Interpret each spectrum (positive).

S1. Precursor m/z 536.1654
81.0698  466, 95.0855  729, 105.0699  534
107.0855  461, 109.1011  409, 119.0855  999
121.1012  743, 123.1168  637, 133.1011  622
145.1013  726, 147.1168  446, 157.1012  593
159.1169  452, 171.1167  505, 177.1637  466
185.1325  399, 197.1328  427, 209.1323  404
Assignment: Reads as siloxane background ion. This scan alone may not settle the call. (p = 0.93) The spectrum may be mixed. Retention time: 413 s. Collision energy 30.

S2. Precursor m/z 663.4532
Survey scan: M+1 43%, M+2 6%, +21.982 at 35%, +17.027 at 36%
383.1405  60 = C22H24O4P+, 439.2030  364 = C26H32O4P+, 440.2062  53
495.2654  999 = C30H40O4P+, 496.2690  172, 551.3281  200 = C34H48O4P+
552.3314  48
Assignment: [M+H]+ of C42H63O4P, probably Tris(2,4-di-tert-butylphenyl)phosphate, CC(C)(C)c1ccc(OP(=O)(Oc2ccc(C(C)(C)C)cc2C(C)(C)C)Oc2ccc(C(C)(C)C)cc2C(C)(C)C)c(C(C)(C)C)c1. (p = 0.83). Retention time: 413 s. Collision energy 30.
Candidates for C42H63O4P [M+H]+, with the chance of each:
- 83% Tris(2,4-di-tert-butylphenyl)phosphate, CC(C)(C)c1ccc(OP(=O)(Oc2ccc(C(C)(C)C)cc2C(C)(C)C)Oc2ccc(C(C)(C)C)cc2C(C)(C)C)c(C(C)(C)C)c1
- 17% not listed

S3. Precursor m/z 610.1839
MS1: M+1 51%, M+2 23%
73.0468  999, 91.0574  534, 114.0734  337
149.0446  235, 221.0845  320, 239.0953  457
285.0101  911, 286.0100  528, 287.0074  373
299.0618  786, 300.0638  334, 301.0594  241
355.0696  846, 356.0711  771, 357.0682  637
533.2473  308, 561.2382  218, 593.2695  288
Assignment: Low-mass fragments fit 149.0446 C5H9O5+. Retention time: 415 s. Collision energy 30.

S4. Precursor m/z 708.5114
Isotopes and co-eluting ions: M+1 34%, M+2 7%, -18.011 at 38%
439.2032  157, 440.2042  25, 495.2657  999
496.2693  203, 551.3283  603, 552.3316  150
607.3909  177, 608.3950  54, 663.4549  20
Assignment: Ranked ion formulas (unconfirmed): C44H71NO4P+ (70% of fragment height). Retention time: 415 s. Collision energy 30.

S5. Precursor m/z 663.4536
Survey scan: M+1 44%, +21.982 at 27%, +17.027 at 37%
383.1411  63 = C22H24O4P+, 439.2032  345 = C26H32O4P+, 440.2062  49
495.2656  999 = C30H40O4P+, 496.2692  176, 551.3284  196 = C34H48O4P+
552.3320  39
Assignment: [M+H]+ of C42H63O4P, probably Tris(2,4-di-tert-butylphenyl)phosphate, CC(C)(C)c1ccc(OP(=O)(Oc2ccc(C(C)(C)C)cc2C(C)(C)C)Oc2ccc(C(C)(C)C)cc2C(C)(C)C)c(C(C)(C)C)c1. Class: Organic phosphoric acids and derivatives. (p = 0.83). Retention time: 417 s. Collision energy 30.
Candidates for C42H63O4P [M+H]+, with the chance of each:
- 83% Tris(2,4-di-tert-butylphenyl)phosphate, CC(C)(C)c1ccc(OP(=O)(Oc2ccc(C(C)(C)C)cc2C(C)(C)C)Oc2ccc(C(C)(C)C)cc2C(C)(C)C)c(C(C)(C)C)c1
- 17% not listed

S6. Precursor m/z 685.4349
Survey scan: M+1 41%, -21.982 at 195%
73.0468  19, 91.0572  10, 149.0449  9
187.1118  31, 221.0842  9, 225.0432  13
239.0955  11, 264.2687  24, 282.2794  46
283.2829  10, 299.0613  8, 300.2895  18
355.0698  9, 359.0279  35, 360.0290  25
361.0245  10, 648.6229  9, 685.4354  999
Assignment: Reads as siloxane background ion. (p = 0.95). Retention time: 414 s. Collision energy 30.

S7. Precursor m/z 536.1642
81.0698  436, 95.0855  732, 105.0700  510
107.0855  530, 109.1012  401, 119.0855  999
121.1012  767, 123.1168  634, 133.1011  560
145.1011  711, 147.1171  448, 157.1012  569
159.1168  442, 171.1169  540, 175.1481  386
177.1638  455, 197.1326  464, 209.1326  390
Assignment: Reads as siloxane background ion. This scan alone may not settle the call. (p = 0.93) The spectrum may be mixed. Retention time: 411 s. Collision energy 30.

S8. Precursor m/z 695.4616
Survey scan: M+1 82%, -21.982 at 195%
81.0698  338 = C6H9+, 83.0854  132 = C6H11+, 85.1012  110 = C6H13+
93.0698  96 = C7H9+, 95.0857  442 = C7H11+, 97.1012  134 = C7H13+
107.0858  73 = C8H11+, 109.1013  225 = C8H13+, 120.9661  999
121.1010  97 = C9H13+, 123.1172  154 = C9H15+, 135.1167  69 = C10H15+
147.1172  75 = C11H15+, 239.2383  76, 575.5027  778 = C35H68NaO4+
576.5066  216, 597.4851  612 = C37H66NaO4+ loss of H3PO4, 598.4880  164
Assignment: The ion is C37H69NaO8P+. Class: Glycerophospholipids. (p = 0.97). Retention time: 415 s. Collision energy 30.

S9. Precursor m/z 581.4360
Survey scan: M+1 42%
69.0699  354 = C5H9+, 81.0699  613 = C6H9+, 93.0699  317 = C7H9+
95.0855  815 = C7H11+, 105.0698  397 = C8H9+, 107.0856  442 = C8H11+
109.1012  441 = C8H13+, 119.0855  841 = C9H11+, 121.1012  734 = C9H13+
123.1168  999 = C9H15+, 133.1011  508 = C10H13+, 145.1012  441 = C11H13+
147.1169  427 = C11H15+, 157.1013  375 = C12H13+, 159.1170  323 = C12H15+
175.1483  291 = C13H19+, 197.1327  289 = C15H17+, 201.1637  342 = C15H21+
Assignment: Ion formula probably C41H57O2+. (p = 0.72). Retention time: 416 s. Collision energy 30.

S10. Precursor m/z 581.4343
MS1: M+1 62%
69.0699  348 = C5H9+, 81.0698  567 = C6H9+, 93.0698  314 = C7H9+
95.0855  922 = C7H11+, 105.0699  369 = C8H9+, 107.0855  435 = C8H11+
109.1012  442 = C8H13+, 119.0855  789 = C9H11+, 121.1011  712 = C9H13+
123.1168  999 = C9H15+, 133.1011  504 = C10H13+, 145.1012  370 = C11H13+
147.1169  476 = C11H15+, 157.1013  341 = C12H13+, 159.1170  292 = C12H15+
175.1482  337 = C13H19+, 177.1636  248 = C13H21+, 201.1637  309 = C15H21+
Assignment: Likely formula C41H56O2 ([M+H]+, ion C41H57O2+). (p = 0.72). Retention time: 413 s. Collision energy 30.

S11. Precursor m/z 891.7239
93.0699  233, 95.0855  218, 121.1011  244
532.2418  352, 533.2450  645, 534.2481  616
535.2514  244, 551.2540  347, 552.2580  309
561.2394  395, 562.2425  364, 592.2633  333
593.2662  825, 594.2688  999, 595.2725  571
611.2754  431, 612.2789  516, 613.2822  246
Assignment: Low-mass fragments fit 121.1011 C9H13+, 95.0855 C7H11+, 93.0699 C7H9+. The spectrum may be mixed. Retention time: 414 s. Collision energy 30.

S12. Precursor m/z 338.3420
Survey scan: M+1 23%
55.0542  237 = C4H7+, 57.0699  783 = C4H9+, 69.0699  783 = C5H9+
71.0855  528 = C5H11+, 81.0699  439 = C6H9+, 83.0855  999 = C6H11+
85.1011  289 = C6H13+, 95.0854  480 = C7H11+, 97.1011  878 = C7H13+
100.0756  326 = C5H10NO+, 109.1011  320 = C8H13+, 111.1168  345 = C8H15+
114.0912  359 = C6H12NO+, 121.1011  340 = C9H13+, 135.1169  422 = C10H15+
149.1324  312 = C11H17+, 303.3042  257 = C22H39+ loss of H2O + NH3, 338.3408  262 = C22H44NO+ precursor
Assignment: Likely formula C22H43NO ([M+H]+, ion C22H44NO+). Class: Fatty Acyls. (p = 0.94). Retention time: 414 s. Collision energy 30.

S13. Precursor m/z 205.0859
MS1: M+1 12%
57.0699  114 = C4H9+ from *CCCC, 113.9636  137, 121.0285  23
121.1011  26, 131.9744  41, 149.0234  999 = C8H5O3+ from *C(=O)c1ccccc1C(=O)O
150.0268  59, 154.9900  110, 190.0502  32
Assignment: [M+H-H2O]+ of C12H14O4, probably Monobutyl phthalate, CCCCOC(=O)c1ccccc1C(=O)O. Class: Benzene and substituted derivatives. (p = 0.72). Retention time: 411 s. Collision energy 30.
Candidates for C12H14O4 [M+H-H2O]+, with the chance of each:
- 72% Monobutyl phthalate, CCCCOC(=O)c1ccccc1C(=O)O
- 28% not listed

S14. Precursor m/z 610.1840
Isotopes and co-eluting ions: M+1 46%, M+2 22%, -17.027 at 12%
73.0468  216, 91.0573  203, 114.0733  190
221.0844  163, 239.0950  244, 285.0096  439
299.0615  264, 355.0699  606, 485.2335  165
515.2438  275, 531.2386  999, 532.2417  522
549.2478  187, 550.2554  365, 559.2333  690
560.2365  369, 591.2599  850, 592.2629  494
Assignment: Reads as siloxane background ion. This scan alone may not settle the call. (p = 0.93). Retention time: 413 s. Collision energy 30.

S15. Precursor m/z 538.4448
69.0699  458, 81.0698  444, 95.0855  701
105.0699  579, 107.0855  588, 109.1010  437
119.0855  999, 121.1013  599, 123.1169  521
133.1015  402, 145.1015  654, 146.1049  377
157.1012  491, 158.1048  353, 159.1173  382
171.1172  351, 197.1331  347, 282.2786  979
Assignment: Low-mass fragments fit 171.1172 C13H15+, 159.1173 C12H15+, 157.1012 C12H13+, 145.1015 C11H13+, 133.1015 C10H13+, 123.1169 C9H15+, 121.1013 C9H13+, 119.0855 C9H11+, 109.1010 C8H13+, 107.0855 C8H11+, 105.0699 C8H9+, 95.0855 C7H11+, 81.0698 C6H9+, 69.0699 C5H9+. Retention time: 416 s. Collision energy 30.

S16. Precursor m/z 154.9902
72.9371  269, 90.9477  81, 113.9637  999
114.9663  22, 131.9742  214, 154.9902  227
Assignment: Reads as inorganic or metal-containing ion. (p = 0.80). Retention time: 413 s. Collision energy 30.

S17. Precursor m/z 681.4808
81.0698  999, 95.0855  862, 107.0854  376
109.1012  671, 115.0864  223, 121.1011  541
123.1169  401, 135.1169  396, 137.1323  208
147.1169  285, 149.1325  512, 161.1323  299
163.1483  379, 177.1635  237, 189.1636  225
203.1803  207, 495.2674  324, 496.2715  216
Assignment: Low-mass fragments fit 163.1483 C12H19+, 161.1323 C12H17+, 149.1325 C11H17+, 147.1169 C11H15+, 137.1323 C10H17+, 135.1169 C10H15+, 123.1169 C9H15+, 121.1011 C9H13+, 115.0864 C5H11N2O+, 109.1012 C8H13+, 107.0854 C8H11+, 95.0855 C7H11+, 81.0698 C6H9+. Ranked ion formulas (unconfirmed): C34H70N2O9P+ (91% of fragment height). The spectrum may be mixed. Retention time: 414 s. Collision energy 30.

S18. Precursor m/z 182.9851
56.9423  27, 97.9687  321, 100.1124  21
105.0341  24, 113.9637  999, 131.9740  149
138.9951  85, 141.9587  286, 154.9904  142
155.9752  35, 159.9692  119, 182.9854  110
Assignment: Reads as inorganic or metal-containing ion. (p = 0.80). Retention time: 415 s. Collision energy 30.

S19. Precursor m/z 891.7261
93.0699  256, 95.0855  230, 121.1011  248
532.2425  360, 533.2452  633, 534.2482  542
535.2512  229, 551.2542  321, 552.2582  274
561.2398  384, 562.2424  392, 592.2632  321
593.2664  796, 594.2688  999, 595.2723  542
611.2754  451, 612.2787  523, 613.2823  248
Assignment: Low-mass fragments fit 121.1011 C9H13+, 95.0855 C7H11+, 93.0699 C7H9+. The spectrum may be mixed. Retention time: 415 s. Collision energy 30.

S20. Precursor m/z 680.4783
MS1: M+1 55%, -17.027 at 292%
81.0699  524 = C6H9+, 95.0854  463 = C7H11+, 107.0857  280 = C8H11+
109.1011  449 = C8H13+, 115.0866  166, 119.0857  175 = C9H11+
121.1010  294 = C9H13+, 123.1171  360 = C9H15+, 135.1171  241 = C10H15+
147.1173  155 = C11H15+, 149.1326  351 = C11H17+, 161.1327  208 = C12H17+
163.1488  203 = C12H19+, 217.1949  168 = C16H25+, 495.2659  999 = C30H40O4P+
496.2720  247, 551.3279  553 = C34H48O4P+, 607.3889  170
Assignment: Ion formula probably C42H67NO4P+. Another ion of the same compound would help confirm this. (p = 0.64). Retention time: 414 s. Collision energy 30.

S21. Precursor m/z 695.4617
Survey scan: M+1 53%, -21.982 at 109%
81.0699  440 = C6H9+, 83.0856  218 = C6H11+, 85.1013  135 = C6H13+
95.0855  519 = C7H11+, 97.1017  109 = C7H13+, 109.1012  278 = C8H13+
115.0865  80, 120.9662  999, 121.1015  102 = C9H13+
123.1169  172 = C9H15+, 161.1326  72 = C12H17+, 262.2525  93
263.2337  104 = C16H32NaO+, 433.2321  103 = C19H39NaO7P+, 575.5029  992 = C35H68NaO4+
576.5088  265, 597.4858  644 = C37H66NaO4+ loss of H3PO4, 598.4923  132 = C37H67NaO4+•
Assignment: The ion is C37H69NaO8P+. Class: Glycerophospholipids. (p = 0.97). Retention time: 410 s. Collision energy 30.

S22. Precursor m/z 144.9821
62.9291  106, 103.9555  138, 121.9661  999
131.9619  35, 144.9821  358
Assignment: Reads as inorganic or metal-containing ion. (p = 0.80). Retention time: 414 s. Collision energy 30.

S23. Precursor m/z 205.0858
57.0699  200 = C4H9+ from *CCCC, 82.0519  70, 108.8752  68
113.9637  674, 149.0234  999 = C8H5O3+ from *C(=O)c1ccccc1C(=O)O, 150.0268  121
154.9909  173
Assignment: [M+H-H2O]+ of C12H14O4, probably Monobutyl phthalate, CCCCOC(=O)c1ccccc1C(=O)O. (p = 0.72). Retention time: 415 s. Collision energy 30.
Candidates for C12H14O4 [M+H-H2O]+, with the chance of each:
- 72% Monobutyl phthalate, CCCCOC(=O)c1ccccc1C(=O)O
- 28% not listed

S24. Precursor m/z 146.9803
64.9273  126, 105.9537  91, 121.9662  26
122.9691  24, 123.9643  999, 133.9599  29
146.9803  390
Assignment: Reads as inorganic or metal-containing ion. (p = 0.80). Retention time: 412 s. Collision energy 30.

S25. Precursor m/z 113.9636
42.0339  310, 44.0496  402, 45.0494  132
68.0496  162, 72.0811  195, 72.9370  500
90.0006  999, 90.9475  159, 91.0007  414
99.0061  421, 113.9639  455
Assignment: No annotation. Retention time: 416 s. Collision energy 30.

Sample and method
Mass spectrometer: Thermo Orbitrap Exploris 120
Study design: Psychrophilic and thermophilic bacterial isolates from raw cow milk were re-inoculated into sterilized milk to profile their metabolites. The study asks how the two groups differ in metabolic signatures relevant to milk spoilage and safety. Each isolate has one run per ion mode.
Material: sterilized milk culture
Strain: isolate ER1
Group: thermophile
Method: positive ion mode
Treatment: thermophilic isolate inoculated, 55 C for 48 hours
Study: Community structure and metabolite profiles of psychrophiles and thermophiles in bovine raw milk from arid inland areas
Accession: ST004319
